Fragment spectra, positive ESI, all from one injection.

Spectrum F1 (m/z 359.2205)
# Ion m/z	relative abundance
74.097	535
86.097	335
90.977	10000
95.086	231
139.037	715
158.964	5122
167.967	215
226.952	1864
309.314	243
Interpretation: Best ion formula, uncertain: C20H32NaO4+. Another ion of the same compound would help confirm this. Much of the strong signal is not assigned to this ion. Retention time: 4.6 min.

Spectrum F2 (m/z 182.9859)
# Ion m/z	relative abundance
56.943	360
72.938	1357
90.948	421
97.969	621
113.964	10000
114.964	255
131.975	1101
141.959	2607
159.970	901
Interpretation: Likely inorganic or metal-containing ion. (p = 0.80). Retention time: 4.5 min.

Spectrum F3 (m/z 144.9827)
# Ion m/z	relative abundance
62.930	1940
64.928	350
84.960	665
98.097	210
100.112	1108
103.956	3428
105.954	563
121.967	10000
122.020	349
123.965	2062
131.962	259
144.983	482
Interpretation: Likely inorganic or metal-containing ion. (p = 0.80). Retention time: 4.5 min.

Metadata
Sample origin: Homo sapiens
MS platform: Q Exactive
Study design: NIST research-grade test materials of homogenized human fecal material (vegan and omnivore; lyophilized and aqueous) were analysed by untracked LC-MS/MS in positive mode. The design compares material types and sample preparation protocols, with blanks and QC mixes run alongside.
Sample metadata: extract: methanol-water (1:1); material form: aqueous; material: feces; treatment: vegan diet; method: Q Exactive, C18 reverse phase, positive mode
Study: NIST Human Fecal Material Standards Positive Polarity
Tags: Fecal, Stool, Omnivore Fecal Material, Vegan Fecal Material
